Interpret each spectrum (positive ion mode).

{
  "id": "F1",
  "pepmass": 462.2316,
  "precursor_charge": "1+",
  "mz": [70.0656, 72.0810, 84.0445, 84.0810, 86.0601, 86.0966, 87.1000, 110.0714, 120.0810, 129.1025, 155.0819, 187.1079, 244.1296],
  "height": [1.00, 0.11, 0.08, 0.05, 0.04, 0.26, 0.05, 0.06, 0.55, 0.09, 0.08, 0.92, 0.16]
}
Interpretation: Low-mass fragments fit 155.0819 C7H11N2O2+, 129.1025 C6H13N2O+, 120.0810 C8H10N+, 110.0714 C5H8N3+, 86.0966 C5H12N+, 84.0445 C4H6NO+, 72.0810 C4H10N+, 70.0656 C4H8N+. Commonly read as 120.0810 (phenylalanine immonium), 86.0966 (leucine or isoleucine immonium), 70.0656 (proline immonium), though other structures fit. Observed at 4.3 min.

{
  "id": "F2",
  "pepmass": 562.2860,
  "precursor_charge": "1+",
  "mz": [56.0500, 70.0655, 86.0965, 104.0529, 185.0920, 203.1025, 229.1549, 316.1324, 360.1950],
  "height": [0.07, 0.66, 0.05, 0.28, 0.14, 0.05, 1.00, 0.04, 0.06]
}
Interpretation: Low-mass fragments fit 86.0965 C5H12N+, 70.0655 C4H8N+, 56.0500 C3H6N+. Commonly read as 70.0655 (proline immonium), though other structures fit. Observed at 4.9 min.

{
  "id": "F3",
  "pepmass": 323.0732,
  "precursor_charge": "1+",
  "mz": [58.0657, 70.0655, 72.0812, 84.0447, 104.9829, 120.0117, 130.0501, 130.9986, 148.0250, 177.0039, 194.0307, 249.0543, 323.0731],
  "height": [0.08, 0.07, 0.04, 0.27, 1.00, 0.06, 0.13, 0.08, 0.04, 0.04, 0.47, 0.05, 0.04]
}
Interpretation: Precursor loses C5H7NO3 to 194.0307. Likely gamma-glutamyl-S-allylmercaptocysteine, C=CCSSCC(NC(=O)CCC(N)C(=O)O)C(=O)O (C11H18N2O5S2, [M+H]+). Class: Carboxylic acids and derivatives. Observed at 5.3 min.
Candidates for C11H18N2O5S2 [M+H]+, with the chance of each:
- gamma-glutamyl-S-allylmercaptocysteine, C=CCSSCC(NC(=O)CCC(N)C(=O)O)C(=O)O 0.76
- other 0.24

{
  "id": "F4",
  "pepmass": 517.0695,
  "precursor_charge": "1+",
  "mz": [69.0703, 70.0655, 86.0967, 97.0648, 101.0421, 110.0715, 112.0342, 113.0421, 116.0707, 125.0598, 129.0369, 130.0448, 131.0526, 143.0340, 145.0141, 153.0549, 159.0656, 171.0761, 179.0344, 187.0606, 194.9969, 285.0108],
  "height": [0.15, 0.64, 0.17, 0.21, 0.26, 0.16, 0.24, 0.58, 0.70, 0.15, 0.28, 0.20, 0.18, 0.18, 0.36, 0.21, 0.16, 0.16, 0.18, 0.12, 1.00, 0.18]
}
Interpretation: Low-mass fragments fit 159.0656 C7H11O4+, 153.0549 C8H9O3+, 143.0340 C6H7O4+, 116.0707 C5H10NO2+, 110.0715 C5H8N3+, 97.0648 C6H9O+, 86.0967 C5H12N+, 70.0655 C4H8N+. Commonly read as 110.0715 (histidine immonium), 86.0967 (leucine or isoleucine immonium), 70.0655 (proline immonium), though other structures fit. Observed at 6.8 min.

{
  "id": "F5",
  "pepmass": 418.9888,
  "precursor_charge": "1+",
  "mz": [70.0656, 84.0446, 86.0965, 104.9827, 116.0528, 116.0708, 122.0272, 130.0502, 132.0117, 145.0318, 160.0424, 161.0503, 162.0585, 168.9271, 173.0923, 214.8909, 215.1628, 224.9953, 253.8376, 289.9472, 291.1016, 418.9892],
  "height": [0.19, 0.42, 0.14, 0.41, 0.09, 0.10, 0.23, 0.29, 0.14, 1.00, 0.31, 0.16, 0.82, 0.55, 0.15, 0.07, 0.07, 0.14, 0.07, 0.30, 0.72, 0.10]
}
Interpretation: Precursor loses C5H7NO3 to 289.9472. Low-mass fragments fit 173.0923 C7H13N2O3+, 130.0502 C5H8NO3+, 116.0708 C5H10NO2+, 86.0965 C5H12N+, 84.0446 C4H6NO+, 70.0656 C4H8N+. Commonly read as 84.0446 (glutamate or glutamine fragment), 70.0656 (proline immonium), though other structures fit. Observed at 7.3 min.

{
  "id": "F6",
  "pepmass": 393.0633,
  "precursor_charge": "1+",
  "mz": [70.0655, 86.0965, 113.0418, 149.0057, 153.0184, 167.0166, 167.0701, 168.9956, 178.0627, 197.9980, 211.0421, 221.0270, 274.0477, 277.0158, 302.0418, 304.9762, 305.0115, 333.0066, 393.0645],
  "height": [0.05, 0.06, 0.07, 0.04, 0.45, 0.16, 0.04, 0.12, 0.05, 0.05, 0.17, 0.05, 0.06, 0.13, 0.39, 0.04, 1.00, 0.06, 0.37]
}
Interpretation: Low-mass fragments fit 86.0965 C5H12N+, 70.0655 C4H8N+. Formula candidates: C10H21N2O10S2+ (90% of fragment height). Observed at 7.6 min.

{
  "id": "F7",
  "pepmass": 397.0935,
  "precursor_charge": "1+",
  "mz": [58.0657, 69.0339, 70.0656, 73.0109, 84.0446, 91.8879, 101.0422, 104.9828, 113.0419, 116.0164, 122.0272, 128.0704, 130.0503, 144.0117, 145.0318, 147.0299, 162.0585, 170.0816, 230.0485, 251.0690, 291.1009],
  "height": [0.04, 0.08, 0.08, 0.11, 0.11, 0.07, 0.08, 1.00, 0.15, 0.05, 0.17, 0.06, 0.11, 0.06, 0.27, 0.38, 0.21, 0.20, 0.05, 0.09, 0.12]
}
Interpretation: Low-mass fragments fit 170.0816 C8H12NO3+, 130.0503 C5H8NO3+, 128.0704 C6H10NO2+, 84.0446 C4H6NO+, 70.0656 C4H8N+, 69.0339 C4H5O+. Observed at 7.8 min.

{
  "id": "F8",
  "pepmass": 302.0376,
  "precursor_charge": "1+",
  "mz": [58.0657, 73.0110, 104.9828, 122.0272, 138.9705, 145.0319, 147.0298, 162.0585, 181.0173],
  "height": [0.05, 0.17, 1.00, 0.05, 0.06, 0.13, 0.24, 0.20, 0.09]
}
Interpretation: Low-mass fragments fit 58.0657 C3H8N+. Observed at 8.0 min.

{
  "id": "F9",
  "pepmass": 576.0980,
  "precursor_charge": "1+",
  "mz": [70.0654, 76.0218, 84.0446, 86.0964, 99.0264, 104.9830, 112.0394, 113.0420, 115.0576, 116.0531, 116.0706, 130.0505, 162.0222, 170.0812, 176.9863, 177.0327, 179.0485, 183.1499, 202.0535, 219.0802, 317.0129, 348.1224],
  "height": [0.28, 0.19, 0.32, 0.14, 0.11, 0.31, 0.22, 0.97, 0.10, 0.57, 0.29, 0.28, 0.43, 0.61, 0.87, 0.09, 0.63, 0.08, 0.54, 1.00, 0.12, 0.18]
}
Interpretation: Low-mass fragments fit 170.0812 C8H12NO3+, 116.0706 C5H10NO2+, 112.0394 C5H6NO2+, 86.0964 C5H12N+, 84.0446 C4H6NO+, 70.0654 C4H8N+. Commonly read as 84.0446 (glutamate or glutamine fragment), 70.0654 (proline immonium), though other structures fit. Observed at 8.3 min.

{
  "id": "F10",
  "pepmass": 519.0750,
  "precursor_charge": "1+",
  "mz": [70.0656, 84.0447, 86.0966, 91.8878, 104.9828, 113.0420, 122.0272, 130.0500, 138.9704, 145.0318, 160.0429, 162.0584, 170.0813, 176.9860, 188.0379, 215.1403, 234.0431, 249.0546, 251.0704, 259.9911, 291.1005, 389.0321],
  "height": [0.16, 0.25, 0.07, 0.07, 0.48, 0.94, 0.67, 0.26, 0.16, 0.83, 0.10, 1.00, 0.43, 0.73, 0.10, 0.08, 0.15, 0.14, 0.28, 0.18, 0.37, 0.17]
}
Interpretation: Low-mass fragments fit 170.0813 C8H12NO3+, 130.0500 C5H8NO3+, 86.0966 C5H12N+, 84.0447 C4H6NO+, 70.0656 C4H8N+. Commonly read as 84.0447 (glutamate or glutamine fragment), 70.0656 (proline immonium), though other structures fit. Observed at 8.4 min.

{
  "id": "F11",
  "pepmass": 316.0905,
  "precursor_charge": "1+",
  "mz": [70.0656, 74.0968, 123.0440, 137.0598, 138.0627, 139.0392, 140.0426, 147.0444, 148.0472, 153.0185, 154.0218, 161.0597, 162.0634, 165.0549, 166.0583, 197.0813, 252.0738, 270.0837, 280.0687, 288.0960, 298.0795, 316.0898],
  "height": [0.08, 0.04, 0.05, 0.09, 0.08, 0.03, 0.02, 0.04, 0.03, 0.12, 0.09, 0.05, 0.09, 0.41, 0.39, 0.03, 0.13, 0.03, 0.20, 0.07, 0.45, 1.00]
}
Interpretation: Precursor loses H2O to 298.0795, CO to 288.0960, 2 H2O to 280.0687, CH2O2 + H2O to 252.0738. Low-mass fragments fit 139.0392 C7H7O3+, 137.0598 C8H9O2+, 123.0440 C7H7O2+, 74.0968 C4H12N+, 70.0656 C4H8N+. Commonly read as 70.0656 (proline immonium), though other structures fit. Formula candidates: C13H15N3NaO5+ (85% of fragment height); C10H19KN3O6+ (77% of fragment height). Observed at 8.9 min.

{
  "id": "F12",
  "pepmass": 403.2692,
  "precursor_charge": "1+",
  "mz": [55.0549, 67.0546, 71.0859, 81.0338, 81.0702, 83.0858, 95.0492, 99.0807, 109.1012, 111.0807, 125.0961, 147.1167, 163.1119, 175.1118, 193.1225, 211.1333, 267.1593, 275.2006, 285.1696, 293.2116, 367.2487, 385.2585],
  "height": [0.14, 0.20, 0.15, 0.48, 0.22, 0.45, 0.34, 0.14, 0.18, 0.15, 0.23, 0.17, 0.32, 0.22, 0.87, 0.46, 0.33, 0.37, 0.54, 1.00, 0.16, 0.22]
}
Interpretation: Precursor loses H2O to 385.2585, 2 H2O to 367.2487. Tentatively the lipid MG 18:2;O3 (C21H38O7, [M+H]+). Observed at 9.1 min.

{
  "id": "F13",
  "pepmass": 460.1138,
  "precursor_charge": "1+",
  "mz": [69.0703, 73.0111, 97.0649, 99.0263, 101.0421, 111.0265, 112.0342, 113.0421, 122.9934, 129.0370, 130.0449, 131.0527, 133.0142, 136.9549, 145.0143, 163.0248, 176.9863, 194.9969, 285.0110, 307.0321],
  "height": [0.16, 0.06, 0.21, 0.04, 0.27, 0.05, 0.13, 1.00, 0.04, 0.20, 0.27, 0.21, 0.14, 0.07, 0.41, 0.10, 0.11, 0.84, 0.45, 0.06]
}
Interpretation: Low-mass fragments fit 97.0649 C6H9O+, 69.0703 C5H9+. Observed at 9.8 min.

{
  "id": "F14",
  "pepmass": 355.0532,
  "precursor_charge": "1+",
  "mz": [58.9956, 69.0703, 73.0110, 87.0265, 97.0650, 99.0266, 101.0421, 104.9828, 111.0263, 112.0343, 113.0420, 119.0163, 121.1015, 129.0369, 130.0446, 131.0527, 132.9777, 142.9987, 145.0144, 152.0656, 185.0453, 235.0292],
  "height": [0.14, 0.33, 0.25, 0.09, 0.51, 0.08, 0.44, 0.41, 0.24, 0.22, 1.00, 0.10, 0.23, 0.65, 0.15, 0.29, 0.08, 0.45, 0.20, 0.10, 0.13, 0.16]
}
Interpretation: Low-mass fragments fit 121.1015 C9H13+, 97.0650 C6H9O+, 69.0703 C5H9+. Formula candidates: C13H15N4O4S2+ (96% of fragment height). The first would be C13H14N4O4S2 as [M+H]+. Observed at 10.5 min.

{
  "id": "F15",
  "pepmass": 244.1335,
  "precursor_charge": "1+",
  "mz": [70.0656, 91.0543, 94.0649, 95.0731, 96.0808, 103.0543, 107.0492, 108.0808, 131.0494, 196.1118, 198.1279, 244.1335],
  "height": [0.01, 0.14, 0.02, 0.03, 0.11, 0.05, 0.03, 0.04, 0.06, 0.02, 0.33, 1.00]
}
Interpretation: Precursor loses CH2O2 to 198.1279. [M+H]+ of C15H17NO2; best candidate, uncertain: 2-(2,5-dimethylpyrrol-1-yl)-3-phenylpropanoic acid, Cc1ccc(C)n1C(Cc1ccccc1)C(=O)O. Observed at 11.1 min.
Candidates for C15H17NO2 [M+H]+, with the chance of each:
- 2-(2,5-dimethylpyrrol-1-yl)-3-phenylpropanoic acid, Cc1ccc(C)n1C(Cc1ccccc1)C(=O)O 0.57
- 2-(3,4-dimethylpyrrol-1-yl)-3-phenylpropanoic acid, Cc1cn(C(Cc2ccccc2)C(=O)O)cc1C 0.03
- other 0.40

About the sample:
Source given for the study: 818|Bacteroides thetaiotaomicron
Acquired on: Q Exactive
Time: 0 h
Extract: C18 SPE, methanol-water (1:1)
Method: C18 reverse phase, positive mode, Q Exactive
Treatment: Onions extract
Medium: PSB
Dataset: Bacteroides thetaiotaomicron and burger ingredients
